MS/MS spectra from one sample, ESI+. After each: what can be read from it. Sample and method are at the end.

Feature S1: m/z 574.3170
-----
60.0812 = 5 <C3H10N+>
81.0697 = 4 <C6H9+>
86.0966 = 37 <C5H12N+>
87.0997 = 3
88.0393 = 6 <C3H6NO2+>
104.1071 = 80 <C5H14NO+>
105.1104 = 18
106.0500 = 10 <C3H8NO3+>
124.9999 = 12 <C2H6O4P+>
131.0856 = 3
184.0735 = 100 <C5H15NO4P+>
185.0774 = 26
186.0770 = 5
389.3074 = 6
-----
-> Probably LPS 22:4, C28H48NO9P, as [M+H]+. (p = 0.71). RT 6.4 min.

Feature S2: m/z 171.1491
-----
55.0547 = 7 <C4H7+>
72.0447 = 78 <C3H6NO+ (loss of C6H13N)>
83.0856 = 18 <C6H11+ (loss of C3H8N2O)>
89.0710 = 100 <C3H9N2O+ (loss of C6H10)>
89.9400 = 4
92.0495 = 3
93.0574 = 3
116.9718 = 4
125.9610 = 6
130.9665 = 11
148.9774 = 31
171.1494 = 99 <C9H19N2O+ precursor>
-----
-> Tentatively 3-Cyclohexyl-1,1-dimethylurea, CN(C)C(=O)NC1CCCCC1 (C9H18N2O, [M+H]+). (p = 0.58). RT 6.4 min.
Ranked candidates for C9H18N2O [M+H]+: 3-Cyclohexyl-1,1-dimethylurea, CN(C)C(=O)NC1CCCCC1 (58%); something else (42%)

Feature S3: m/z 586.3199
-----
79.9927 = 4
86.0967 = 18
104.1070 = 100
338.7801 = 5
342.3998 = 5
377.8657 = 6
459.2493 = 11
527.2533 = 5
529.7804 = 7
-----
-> Fragments with one fitting formula: 104.1070 C5H14NO+, 86.0967 C5H12N+. Often a marker: 104.1070 (choline), 86.0967 (leucine or isoleucine immonium); isomers are possible. Formula: undetermined. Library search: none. RT 6.5 min.

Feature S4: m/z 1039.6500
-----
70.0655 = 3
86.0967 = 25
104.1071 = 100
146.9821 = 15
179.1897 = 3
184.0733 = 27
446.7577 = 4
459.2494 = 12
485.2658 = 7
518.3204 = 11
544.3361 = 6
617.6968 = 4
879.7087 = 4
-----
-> Fragments with one fitting formula: 104.1071 C5H14NO+, 86.0967 C5H12N+. Often a marker: 104.1071 (choline); isomers are possible. Formula: undetermined. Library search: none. RT 6.5 min.

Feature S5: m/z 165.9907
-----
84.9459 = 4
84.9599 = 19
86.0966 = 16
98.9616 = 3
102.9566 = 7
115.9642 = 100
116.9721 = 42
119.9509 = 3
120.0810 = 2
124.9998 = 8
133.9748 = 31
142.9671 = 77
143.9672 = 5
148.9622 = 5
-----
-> Reads as inorganic or metal-containing ion. (p = 0.80). RT 6.5 min.

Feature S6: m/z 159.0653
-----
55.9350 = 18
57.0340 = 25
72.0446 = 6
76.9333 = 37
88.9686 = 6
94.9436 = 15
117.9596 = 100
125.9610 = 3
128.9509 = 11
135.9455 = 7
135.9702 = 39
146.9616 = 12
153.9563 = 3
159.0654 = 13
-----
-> Likely formula C7H10O4 ([M+H]+, ion C7H11O4+). Some main peaks are unassigned, so the spectrum may be mixed. RT 6.5 min.

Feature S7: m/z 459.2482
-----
57.0704 = 6 <C4H9+>
61.0384 = 3
61.9094 = 4
83.0857 = 4 <C6H11+>
85.1009 = 5 <C6H13+>
95.0859 = 6 <C7H11+>
146.9821 = 57 <C2H5NaO4P+>
165.0912 = 6 <C10H13O2+>
183.0872 = 5
290.9506 = 4
313.2742 = 26 <C19H37O3+>
321.9749 = 5
456.8744 = 6
459.2499 = 100 <C21H41NaO7P+ precursor>
-----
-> Tentative composition C21H41NaO7P+. Likely class: Glycerophospholipids. (p = 0.59). RT 6.5 min.
Ranked candidates for C21H41O7P [M+Na]+: CCCCCCCCCCCCCCCC(=O)OCC(O)COP1(=O)OCCO1 (in silico) (12%); something else (88%)

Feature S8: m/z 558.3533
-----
59.0495 = 12 <C3H7O+>
86.0966 = 16 <C5H12N+>
103.8648 = 2
104.1070 = 100 <C5H14NO+>
105.1103 = 3
117.0914 = 4
122.0555 = 2
131.0715 = 3
146.9817 = 16 <C2H5NaO4P+>
300.1509 = 3
344.1500 = 3
451.3362 = 3
499.2818 = 24 <C24H45NaO7P+ (loss of C3H9N)>
558.3500 = 4 <C27H54NNaO7P+ precursor>
-----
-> Tentatively the lipid LPC 19:1 (C27H54NO7P, [M+Na]+). (p = 0.94). RT 6.5 min.

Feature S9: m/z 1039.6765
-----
86.0966 = 24 <C5H12N+>
104.1070 = 100 <C5H14NO+>
146.9818 = 10
184.0731 = 11 <C5H15NO4P+>
229.0990 = 5 <C11H18O3P+>
239.8575 = 5
245.7282 = 5
247.1216 = 6
287.7284 = 6
453.0795 = 6
485.2689 = 9
518.3272 = 7 <C33H44NO4+>
-----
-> Probably LPC 18:2, C26H50NO7P, as [2M+H]+. Another ion of the same compound would help confirm this. (p = 0.71). RT 6.5 min.

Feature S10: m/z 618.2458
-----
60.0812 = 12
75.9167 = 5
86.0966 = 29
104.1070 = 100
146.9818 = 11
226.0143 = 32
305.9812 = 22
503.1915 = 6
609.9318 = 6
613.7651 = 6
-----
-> Fragments with one fitting formula: 104.1070 C5H14NO+, 86.0966 C5H12N+, 60.0812 C3H10N+. Often a marker: 104.1070 (choline), 86.0966 (leucine or isoleucine immonium); isomers are possible. Formula: undetermined. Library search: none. RT 6.6 min.

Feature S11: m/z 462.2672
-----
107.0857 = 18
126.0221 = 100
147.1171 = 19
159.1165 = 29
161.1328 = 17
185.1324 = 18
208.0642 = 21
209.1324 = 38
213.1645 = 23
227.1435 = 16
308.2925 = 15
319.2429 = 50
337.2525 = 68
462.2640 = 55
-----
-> Tentative formulas, best first: C26H40NO4S+ 0.87. The first would be C26H39NO4S as [M+H]+. If C26H40NO4S+: assigned ions: 337.2525 C24H33O+, 319.2429 C24H31+, 227.1435 C16H19O+, 213.1645 C16H21+, 209.1324 C16H17+, 208.0642 C7H14NO4S+, 185.1324 C14H17+, 161.1328 C12H17+, 159.1165 C12H15+, 147.1171 C11H15+, 126.0221 C2H8NO3S+, 107.0857 C8H11+. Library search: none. RT 6.6 min.

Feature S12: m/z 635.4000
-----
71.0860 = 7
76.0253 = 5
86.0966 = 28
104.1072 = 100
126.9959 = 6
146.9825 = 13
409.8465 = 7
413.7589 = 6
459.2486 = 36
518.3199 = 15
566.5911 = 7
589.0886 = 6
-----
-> Fragments with one fitting formula: 104.1072 C5H14NO+, 86.0966 C5H12N+, 71.0860 C5H11+. Often a marker: 104.1072 (choline), 86.0966 (leucine or isoleucine immonium); isomers are possible. Formula: undetermined. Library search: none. RT 6.6 min.

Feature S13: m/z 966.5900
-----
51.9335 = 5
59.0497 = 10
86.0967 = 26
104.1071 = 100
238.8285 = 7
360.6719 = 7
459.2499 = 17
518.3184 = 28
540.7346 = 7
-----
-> Fragments with one fitting formula: 104.1071 C5H14NO+, 86.0967 C5H12N+, 59.0497 C3H7O+. Often a marker: 104.1071 (choline), 86.0967 (leucine or isoleucine immonium); isomers are possible. Formula: undetermined. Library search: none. RT 6.6 min.

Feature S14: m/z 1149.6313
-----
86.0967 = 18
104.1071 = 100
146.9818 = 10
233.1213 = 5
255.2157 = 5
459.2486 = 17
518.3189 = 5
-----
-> Fragments with one fitting formula: 104.1071 C5H14NO+, 86.0967 C5H12N+. Often a marker: 104.1071 (choline), 86.0967 (leucine or isoleucine immonium); isomers are possible. Formula: undetermined. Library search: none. RT 6.6 min.

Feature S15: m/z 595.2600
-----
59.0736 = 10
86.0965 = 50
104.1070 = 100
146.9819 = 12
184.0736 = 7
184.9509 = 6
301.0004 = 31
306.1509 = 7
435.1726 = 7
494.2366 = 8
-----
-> Fragments with one fitting formula: 104.1070 C5H14NO+, 86.0965 C5H12N+. Often a marker: 104.1070 (choline); isomers are possible. Formula: undetermined. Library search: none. RT 6.6 min.

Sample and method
Source: Mus musculus
Instrument: Q Exactive
Material: jejunum
Method: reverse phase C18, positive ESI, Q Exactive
Extract: methanol-water (1:1)
Project: ABX 3D Mouse Plates 1-16
Tags: 3DMouse
